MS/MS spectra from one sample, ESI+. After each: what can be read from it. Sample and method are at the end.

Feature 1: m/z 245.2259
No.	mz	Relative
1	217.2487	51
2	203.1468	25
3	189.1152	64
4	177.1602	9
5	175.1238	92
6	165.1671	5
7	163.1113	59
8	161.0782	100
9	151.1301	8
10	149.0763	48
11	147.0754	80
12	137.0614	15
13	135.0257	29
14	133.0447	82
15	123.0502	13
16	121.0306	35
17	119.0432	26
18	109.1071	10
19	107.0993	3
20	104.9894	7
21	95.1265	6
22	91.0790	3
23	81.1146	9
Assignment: The ion is C18H29+. This scan alone may not settle the call. Some main peaks are unassigned, so the spectrum may be mixed. Retention 23.4 min.

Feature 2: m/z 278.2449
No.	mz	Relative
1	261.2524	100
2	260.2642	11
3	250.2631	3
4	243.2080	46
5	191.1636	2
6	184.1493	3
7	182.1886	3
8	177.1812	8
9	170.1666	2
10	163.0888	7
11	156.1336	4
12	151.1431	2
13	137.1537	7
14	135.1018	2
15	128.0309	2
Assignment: Best ion formula, uncertain: C16H33NNaO+. Another ion of the same compound would help confirm this. Some main peaks are unassigned, so the spectrum may be mixed. Retention 23.4 min.

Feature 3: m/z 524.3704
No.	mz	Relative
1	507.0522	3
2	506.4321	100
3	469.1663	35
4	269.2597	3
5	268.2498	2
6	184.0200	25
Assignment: Best ion formula, uncertain: C26H55NO7P+. Some main peaks are unassigned, so the spectrum may be mixed. Retention 23.4 min.

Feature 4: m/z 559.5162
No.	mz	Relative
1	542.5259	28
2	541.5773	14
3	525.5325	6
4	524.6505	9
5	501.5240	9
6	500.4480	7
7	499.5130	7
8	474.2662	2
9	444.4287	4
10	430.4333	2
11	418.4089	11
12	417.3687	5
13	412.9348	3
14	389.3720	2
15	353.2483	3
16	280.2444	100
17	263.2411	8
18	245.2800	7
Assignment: Best ion formula, uncertain: C36H67N2O2+. This scan alone may not settle the call. Some main peaks are unassigned, so the spectrum may be mixed. Retention 23.4 min.

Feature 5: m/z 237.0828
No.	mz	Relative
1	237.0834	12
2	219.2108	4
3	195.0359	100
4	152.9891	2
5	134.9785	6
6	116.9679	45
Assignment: Probably not a sample metabolite as such: calcium adduct ion, CaC8H21O3S+. (p = 0.93). Retention 23.4 min.

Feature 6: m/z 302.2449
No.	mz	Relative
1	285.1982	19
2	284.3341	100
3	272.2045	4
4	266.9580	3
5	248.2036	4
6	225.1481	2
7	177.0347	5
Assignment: The ion is C18H33NNaO+. Another ion of the same compound would help confirm this. Retention 23.5 min.

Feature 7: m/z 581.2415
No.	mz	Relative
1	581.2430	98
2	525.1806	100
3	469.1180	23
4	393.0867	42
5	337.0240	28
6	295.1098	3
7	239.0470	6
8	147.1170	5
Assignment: Losses from the precursor: C4H8 to 525.1806. Ranked ion formulas (unconfirmed): C29H43O8P2+ (score 0.21, explains 100%). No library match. Retention 23.5 min.

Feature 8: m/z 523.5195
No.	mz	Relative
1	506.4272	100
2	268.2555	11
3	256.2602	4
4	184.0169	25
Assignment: Best ion formula, uncertain: C33H67N2O2+. This scan alone may not settle the call. Some main peaks are unassigned, so the spectrum may be mixed. Retention 23.5 min.

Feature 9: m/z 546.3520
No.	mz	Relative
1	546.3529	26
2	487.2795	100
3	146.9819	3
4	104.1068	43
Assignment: Likely the lipid LPC 18:0 (C26H54NO7P, [M+Na]+). (p = 0.70). Retention 23.5 min.
Annotated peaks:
- m/z 104.1068 C5H14NO+
- m/z 487.2795 C23H45NaO7P+ (loss of C3H9N)
- m/z 546.3529 C26H54NNaO7P+ (precursor)

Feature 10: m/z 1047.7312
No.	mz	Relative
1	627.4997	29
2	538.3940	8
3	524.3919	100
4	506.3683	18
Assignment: The ion is C52H109N2O14P2+. This scan alone may not settle the call. Some main peaks are unassigned, so the spectrum may be mixed. Retention 23.6 min.

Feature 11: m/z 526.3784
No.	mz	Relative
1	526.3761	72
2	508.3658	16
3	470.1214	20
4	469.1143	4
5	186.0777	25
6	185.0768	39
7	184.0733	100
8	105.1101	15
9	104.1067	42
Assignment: Best ion formula, uncertain: C26H55NO7P+. Likely class: Glycerophospholipids. The selected precursor is its M+2 isotope peak. (p = 0.88). Retention 23.6 min.

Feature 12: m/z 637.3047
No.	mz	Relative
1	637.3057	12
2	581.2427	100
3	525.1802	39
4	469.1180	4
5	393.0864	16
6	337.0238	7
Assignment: Losses from the precursor: C4H8 to 581.2427. Ranked ion formulas (unconfirmed): C29H49O15+ (score 0.80, explains 92%). If right, neutral C29H48O15, [M+H]+. Assuming C29H49O15+: peaks explained: 581.2427 C25H41O15+, 525.1802 C21H33O15+, 469.1180 C17H25O15+, 393.0864 C11H21O15+, 337.0238 C7H13O15+. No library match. Retention 23.7 min.

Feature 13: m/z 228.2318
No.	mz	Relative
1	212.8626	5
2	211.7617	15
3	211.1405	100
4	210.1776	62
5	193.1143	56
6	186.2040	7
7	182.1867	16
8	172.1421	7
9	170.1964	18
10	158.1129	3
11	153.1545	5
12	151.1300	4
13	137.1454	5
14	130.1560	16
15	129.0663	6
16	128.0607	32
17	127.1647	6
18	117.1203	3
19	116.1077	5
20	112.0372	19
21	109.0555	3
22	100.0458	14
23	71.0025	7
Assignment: Best ion formula, uncertain: C14H30NO+. This scan alone may not settle the call. Some main peaks are unassigned, so the spectrum may be mixed. Retention 23.7 min.

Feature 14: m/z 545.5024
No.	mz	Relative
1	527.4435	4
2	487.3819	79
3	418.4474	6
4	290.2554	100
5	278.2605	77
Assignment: Best ion formula, uncertain: C33H66N2NaO2+. Another ion of the same compound would help confirm this. Retention 23.8 min.

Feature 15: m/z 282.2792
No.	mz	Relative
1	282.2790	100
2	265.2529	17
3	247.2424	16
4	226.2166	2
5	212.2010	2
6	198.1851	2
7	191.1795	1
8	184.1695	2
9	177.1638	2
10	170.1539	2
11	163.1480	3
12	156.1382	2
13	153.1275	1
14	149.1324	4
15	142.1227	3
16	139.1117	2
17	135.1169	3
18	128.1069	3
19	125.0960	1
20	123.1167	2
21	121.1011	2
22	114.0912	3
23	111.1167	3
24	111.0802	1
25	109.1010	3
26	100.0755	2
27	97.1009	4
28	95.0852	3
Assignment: Tentatively the lipid FA 18:1 amide (C18H35NO, [M+H]+). (p = 0.53). Retention 23.8 min.
Annotated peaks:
- m/z 95.0852 C7H11+ (loss of C11H25NO)
- m/z 97.1009 C7H13+ (loss of C11H23NO)
- m/z 100.0755 C5H10NO+ (loss of C13H26)
- m/z 109.1010 C8H13+ (loss of C10H23NO)
- m/z 111.0802 C7H11O+ (loss of C11H25N)
- m/z 111.1167 C8H15+ (loss of C10H21NO)
- m/z 114.0912 C6H12NO+ (loss of C12H24)
- m/z 121.1011 C9H13+ (loss of C9H23NO)
- m/z 123.1167 C9H15+ (loss of C9H21NO)
- m/z 125.0960 C8H13O+ (loss of C10H23N)
- m/z 128.1069 C7H14NO+ (loss of C11H22)
- m/z 135.1169 C10H15+ (loss of C8H21NO)
- m/z 139.1117 C9H15O+ (loss of C9H21N)
- m/z 142.1227 C8H16NO+ (loss of C10H20)
- m/z 149.1324 C11H17+ (loss of C7H19NO)
- m/z 153.1275 C10H17O+ (loss of C8H19N)
- m/z 156.1382 C9H18NO+ (loss of C9H18)
- m/z 170.1539 C10H20NO+ (loss of C8H16)
- m/z 184.1695 C11H22NO+ (loss of C7H14)
- m/z 198.1851 C12H24NO+ (loss of C6H12)
- m/z 212.2010 C13H26NO+ (loss of C5H10)
- m/z 226.2166 C14H28NO+ (loss of C4H8)
- m/z 247.2424 C18H31+ (loss of H2O + NH3)
- m/z 265.2529 C18H33O+ (loss of NH3)
- m/z 282.2790 C18H36NO+ (precursor)

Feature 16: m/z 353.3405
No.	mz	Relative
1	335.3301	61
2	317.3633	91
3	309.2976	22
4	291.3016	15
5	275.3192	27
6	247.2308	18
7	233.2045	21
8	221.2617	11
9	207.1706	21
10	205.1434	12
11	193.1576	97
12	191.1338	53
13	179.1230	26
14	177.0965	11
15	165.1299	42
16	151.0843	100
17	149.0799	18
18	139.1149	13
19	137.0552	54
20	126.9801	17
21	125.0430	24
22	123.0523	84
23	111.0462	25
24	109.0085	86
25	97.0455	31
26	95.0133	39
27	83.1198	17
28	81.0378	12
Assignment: Best ion formula, uncertain: C23H45O2+. Some main peaks are unassigned, so the spectrum may be mixed. Retention 23.8 min.

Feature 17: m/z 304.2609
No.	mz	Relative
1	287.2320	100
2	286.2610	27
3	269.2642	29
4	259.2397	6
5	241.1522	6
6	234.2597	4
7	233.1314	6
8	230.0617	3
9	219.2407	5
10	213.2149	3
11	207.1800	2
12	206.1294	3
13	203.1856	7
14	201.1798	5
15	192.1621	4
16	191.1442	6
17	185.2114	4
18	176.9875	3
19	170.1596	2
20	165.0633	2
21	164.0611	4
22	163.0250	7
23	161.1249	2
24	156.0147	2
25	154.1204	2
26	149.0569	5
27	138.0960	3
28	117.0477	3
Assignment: Best ion formula, uncertain: C18H35NNaO+. Another ion of the same compound would help confirm this. Retention 24.0 min.

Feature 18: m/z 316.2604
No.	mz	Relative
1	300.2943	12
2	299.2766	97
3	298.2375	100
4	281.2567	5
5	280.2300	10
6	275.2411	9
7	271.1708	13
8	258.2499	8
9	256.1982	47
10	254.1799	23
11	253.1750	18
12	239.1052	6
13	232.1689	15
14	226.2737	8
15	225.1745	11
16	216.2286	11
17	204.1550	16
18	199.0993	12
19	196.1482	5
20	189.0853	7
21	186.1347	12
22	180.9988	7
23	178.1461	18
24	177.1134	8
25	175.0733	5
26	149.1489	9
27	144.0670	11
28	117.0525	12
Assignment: The ion is C19H35NNaO+. Another ion of the same compound would help confirm this. Some main peaks are unassigned, so the spectrum may be mixed. Retention 24.0 min.

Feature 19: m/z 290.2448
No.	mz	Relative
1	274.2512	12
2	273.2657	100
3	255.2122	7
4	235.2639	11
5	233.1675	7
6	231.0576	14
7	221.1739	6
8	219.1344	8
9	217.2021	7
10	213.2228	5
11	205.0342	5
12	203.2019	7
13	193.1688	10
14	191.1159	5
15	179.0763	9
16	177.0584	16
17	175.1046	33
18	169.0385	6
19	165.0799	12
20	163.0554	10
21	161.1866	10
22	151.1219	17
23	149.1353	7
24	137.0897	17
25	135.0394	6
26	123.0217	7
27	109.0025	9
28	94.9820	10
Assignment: Best ion formula, uncertain: C17H33NNaO+. Another ion of the same compound would help confirm this. Some main peaks are unassigned, so the spectrum may be mixed. Retention 24.0 min.

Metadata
Species: Homo sapiens
Acquired on: LTQ Orbitrap Velos
Study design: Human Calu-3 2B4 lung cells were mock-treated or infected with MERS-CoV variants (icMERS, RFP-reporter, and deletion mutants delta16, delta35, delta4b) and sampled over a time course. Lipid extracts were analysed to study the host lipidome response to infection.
Sample: time: 3 hours; treatment: icMERS-CoV infection; method: lipidomics, positive mode; material: Calu-3 2B4 cells
Study: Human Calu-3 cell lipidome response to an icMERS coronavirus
